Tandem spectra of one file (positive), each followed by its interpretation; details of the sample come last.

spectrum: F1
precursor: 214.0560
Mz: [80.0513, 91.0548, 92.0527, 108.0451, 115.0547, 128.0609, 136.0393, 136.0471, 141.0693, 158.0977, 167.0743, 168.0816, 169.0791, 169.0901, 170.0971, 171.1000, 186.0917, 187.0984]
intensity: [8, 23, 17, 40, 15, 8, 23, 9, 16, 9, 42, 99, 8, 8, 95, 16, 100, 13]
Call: Likely calcium adduct ion: CaC8H16NOS+. tR 297 s.

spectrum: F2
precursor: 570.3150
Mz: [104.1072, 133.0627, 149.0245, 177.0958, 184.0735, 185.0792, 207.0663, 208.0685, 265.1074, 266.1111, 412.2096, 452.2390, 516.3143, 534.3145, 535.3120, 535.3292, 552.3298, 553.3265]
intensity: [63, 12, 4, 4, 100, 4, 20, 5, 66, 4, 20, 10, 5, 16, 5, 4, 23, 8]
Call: Likely formula C29H48NO8P ([M+H]+, ion C29H49NO8P+). Class: Glycerophospholipids. A better scan would help confirm this. tR 318 s.
Annotated peaks: 104.1072 C5H14NO+; 149.0245 C8H5O3+; 184.0735 C5H15NO4P+; 207.0663 C11H11O4+; 265.1074 C14H17O5+; 412.2096 C17H35NO8P+ (loss of C12H14)

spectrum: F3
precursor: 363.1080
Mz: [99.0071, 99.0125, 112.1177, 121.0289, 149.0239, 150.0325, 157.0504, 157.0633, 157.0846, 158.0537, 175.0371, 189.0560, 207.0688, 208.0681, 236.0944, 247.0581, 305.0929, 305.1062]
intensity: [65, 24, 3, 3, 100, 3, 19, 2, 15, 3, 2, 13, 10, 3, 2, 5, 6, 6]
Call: Tentative composition C18H19O8+. The call may need more than this one scan. tR 339 s.
Annotated peaks: 99.0071 C4H3O3+; 149.0239 C8H5O3+; 157.0504 C7H9O4+; 157.0846 C8H13O3+; 189.0560 C11H9O3+ (loss of C7H10O5); 247.0581 C13H11O5+ (loss of C5H8O3)

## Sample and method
Source given for the study: cover crops
Preparation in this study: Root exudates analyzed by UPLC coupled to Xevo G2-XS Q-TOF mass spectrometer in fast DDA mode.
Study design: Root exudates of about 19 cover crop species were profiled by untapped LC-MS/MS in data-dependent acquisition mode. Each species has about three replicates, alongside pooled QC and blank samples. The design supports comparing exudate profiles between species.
Material: root exudate
Title: CoverCrop RootExudates LCMS/MS DDA
